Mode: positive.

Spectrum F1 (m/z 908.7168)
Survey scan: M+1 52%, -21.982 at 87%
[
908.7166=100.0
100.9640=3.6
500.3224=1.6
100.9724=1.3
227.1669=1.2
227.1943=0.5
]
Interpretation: The ion is C51H99NNaO10+. Retention 7.7 min. Energy setting: 30.

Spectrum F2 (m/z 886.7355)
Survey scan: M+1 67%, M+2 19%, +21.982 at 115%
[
706.6720=100.0 [C45H88NO4+]
724.6828=40.2 [C45H90NO5+]
262.2534=37.2 [C18H32N+]
280.2639=33.1 [C18H34NO+]
688.6607=18.9 [C45H86NO3+]
298.2744=14.3 [C18H36NO2+]
95.0856=6.9 [C7H11+]
263.2368=6.0 [C18H31O+]
81.0700=5.7 [C6H9+]
245.2266=5.1 [C18H29+]
]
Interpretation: A weak lead: HexCer 45:1;O4, C51H99NO10, [M+H]+. Retention 7.7 min. Energy setting: 30.

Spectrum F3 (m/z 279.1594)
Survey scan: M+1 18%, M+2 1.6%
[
149.0235=100.0 [C8H5O3+]
205.0862=2.2
]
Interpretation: [M+H]+ of C16H22O4; a weak lead is Dibutyl phthalate, CCCCOC(=O)c1ccccc1C(=O)OCCCC or something close to it. Likely class: Benzene and substituted derivatives. Retention 7.7 min. Energy setting: 30.
Possible structures for C16H22O4 [M+H]+ (probability): 0.44 Dibutyl phthalate, CCCCOC(=O)c1ccccc1C(=O)OCCCC; 0.07 Diisobutyl phthalate, CC(C)COC(=O)c1ccccc1C(=O)OCC(C)C; 0.05 Octyl hydrogen phthalate, CCCCCCCCOC(=O)c1ccccc1C(=O)O; 0.44 other

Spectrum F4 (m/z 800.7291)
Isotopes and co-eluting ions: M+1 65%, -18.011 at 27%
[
81.0700=100.0 [C6H9+]
95.0857=59.2 [C7H11+]
109.1013=44.4 [C8H13+]
121.1017=41.9
107.0857=36.3 [C8H11+]
93.0701=34.4 [C7H9+]
123.1169=32.0 [C9H15+]
135.1167=23.6 [C10H15+]
119.0858=23.2 [C9H11+]
147.1172=23.2 [C11H15+]
]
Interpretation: Tentative composition C55H94NO2+. Retention 7.8 min. Energy setting: 30.

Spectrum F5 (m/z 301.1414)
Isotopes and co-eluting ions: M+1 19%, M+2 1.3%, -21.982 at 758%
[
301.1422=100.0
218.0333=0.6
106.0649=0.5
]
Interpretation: The ion is C16H22NaO4+. Another ion of the same compound would help confirm this. Retention 7.8 min. Energy setting: 30.

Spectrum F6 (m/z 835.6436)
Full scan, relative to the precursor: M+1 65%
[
835.6430=100.0 [C51H88NaO7+ precursor]
441.2824=3.9 [C22H42NaO7+]
208.8997=1.2
439.2694=0.8 [C24H39O7+]
208.9248=0.6
]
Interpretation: [M+Na]+ of C51H88O7; a weak lead is 16:0-Glc-Stigmasterol, CCCCCCCCCCCCCCCC(=O)OCC1OC(OC2CCC3(C)C(=CCC4C3CCC3(C)C(C(C)C=CC(CC)C(C)C)CCC43)C2)C(O)C(O)C1O or something close to it. Retention 7.8 min. Energy setting: 30.

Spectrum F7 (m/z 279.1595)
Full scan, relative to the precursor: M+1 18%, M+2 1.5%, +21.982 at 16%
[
149.0235=100.0 [C8H5O3+]
]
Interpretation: [M+H]+ of C16H22O4; a weak lead is Dibutyl phthalate, CCCCOC(=O)c1ccccc1C(=O)OCCCC or something close to it. Retention 7.8 min. Energy setting: 30.
Possible structures for C16H22O4 [M+H]+ (probability): 0.44 Dibutyl phthalate, CCCCOC(=O)c1ccccc1C(=O)OCCCC; 0.05 Diisobutyl phthalate, CC(C)COC(=O)c1ccccc1C(=O)OCC(C)C; 0.05 Octyl hydrogen phthalate, CCCCCCCCOC(=O)c1ccccc1C(=O)O; 0.46 other

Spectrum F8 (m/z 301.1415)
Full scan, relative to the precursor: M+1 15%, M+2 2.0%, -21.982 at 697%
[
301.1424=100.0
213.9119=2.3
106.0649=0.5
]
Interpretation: Tentative composition C16H22NaO4+. A better scan would help confirm this. Retention 7.8 min. Energy setting: 30.

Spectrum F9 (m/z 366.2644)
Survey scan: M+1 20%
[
88.1122=100.0 [C5H14N+]
88.0758=3.3
]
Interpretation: Tentative composition C21H36NO4+. Retention 7.8 min. Energy setting: 30.

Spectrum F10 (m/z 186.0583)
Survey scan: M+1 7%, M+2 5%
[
186.0583=100.0 [C8H12NO2S+ precursor]
106.0653=6.6 [C7H8N+]
168.0477=2.1 [C8H10NOS+]
93.0574=1.2 [C6H7N+•]
]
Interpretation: Tentative composition C8H12NO2S+. This spectrum alone may not be enough to confirm it. Retention 7.8 min. Energy setting: 30.

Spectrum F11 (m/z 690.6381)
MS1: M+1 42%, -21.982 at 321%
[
690.6377=100.0 [C42H85NNaO4+ precursor]
575.5032=5.2 [C35H68NaO4+]
95.0857=0.9 [C7H11+]
]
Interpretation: A weak lead: Cer 42:0;O3, C42H85NO4, [M+Na]+. Another ion of the same compound would help confirm this. Retention 7.9 min. Energy setting: 30.

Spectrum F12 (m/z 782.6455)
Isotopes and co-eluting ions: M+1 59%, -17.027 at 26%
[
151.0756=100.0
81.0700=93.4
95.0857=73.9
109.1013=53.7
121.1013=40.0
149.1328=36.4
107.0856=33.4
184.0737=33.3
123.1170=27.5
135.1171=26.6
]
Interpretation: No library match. No formula scored well. By mass alone: 151.0756 C9H11O2+, 149.1328 C11H17+, 135.1171 C10H15+, 123.1170 C9H15+, 109.1013 C8H13+, 107.0856 C8H11+, 95.0857 C7H11+, 81.0700 C6H9+. Retention 7.9 min. Energy setting: 30.

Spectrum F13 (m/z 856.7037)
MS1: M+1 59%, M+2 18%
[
397.3832=100.0 [C29H49+]
147.1170=20.2 [C11H15+]
161.1326=19.7 [C12H17+]
135.1170=14.2 [C10H15+]
95.0856=11.7 [C7H11+]
175.1484=10.4 [C13H19+]
109.1013=10.3 [C8H13+]
81.0700=10.1 [C6H9+]
149.1326=9.3 [C11H17+]
243.2109=7.3 [C18H27+]
]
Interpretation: [M+NH4]+ of C53H90O7; a weak lead is CCCCCCC=CCC=CCCCCCCC(=O)OCC1OC(OC2CCC3(C)C(=CCC4C3CCC3(C)C(C(C)CCC(CC)C(C)C)CCC43)C2)C(O)C(O)C1O or something close to it. Likely class: Steroids and steroid derivatives. Retention 7.9 min. Energy setting: 30.
Possible structures for C53H90O7 [M+NH4]+ (probability): 0.21 CCCCCCC=CCC=CCCCCCCC(=O)OCC1OC(OC2CCC3(C)C(=CCC4C3CCC3(C)C(C(C)CCC(CC)C(C)C)CCC43)C2)C(O)C(O)C1O; 0.05 CCCCCC=CCC=CCCCCCCCC(=O)OC1C(O)C(CO)OC(OC2CCC3(C)C(=CCC4C3CCC3(C)C(C(C)CCC(CC)C(C)C)CCC43)C2)C1O; 0.74 other

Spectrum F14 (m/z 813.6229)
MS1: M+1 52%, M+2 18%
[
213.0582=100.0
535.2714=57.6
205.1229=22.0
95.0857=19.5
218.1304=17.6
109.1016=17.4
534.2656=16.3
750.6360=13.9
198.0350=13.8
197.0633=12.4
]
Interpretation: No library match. No formula scored well. By mass alone: 109.1016 C8H13+, 95.0857 C7H11+. Retention 7.9 min. Energy setting: 30.

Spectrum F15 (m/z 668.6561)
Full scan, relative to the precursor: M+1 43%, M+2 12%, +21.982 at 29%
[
650.6449=100.0 [C42H84NO3+]
282.2794=52.4 [C18H36NO+]
264.2688=42.0 [C18H34N+]
300.2899=38.0 [C18H38NO2+]
668.6553=25.3 [C42H86NO4+ precursor]
368.3888=15.7 [C24H50NO+]
632.6339=15.0 [C42H82NO2+]
318.3005=13.5 [C18H40NO3+]
265.2530=9.5 [C18H33O+]
95.0856=7.9 [C7H11+]
]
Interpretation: Likely the lipid Cer 42:0;O3 (C42H85NO4, [M+H]+). Retention 7.9 min. Energy setting: 30.

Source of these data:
Organism or sample type: Arabidopsis thaliana
Instrument: Thermo Q Exactive HF hybrid Orbitrap
Run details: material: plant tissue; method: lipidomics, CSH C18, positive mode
Study: Arabidopsis Nit1 knockout metabolomics
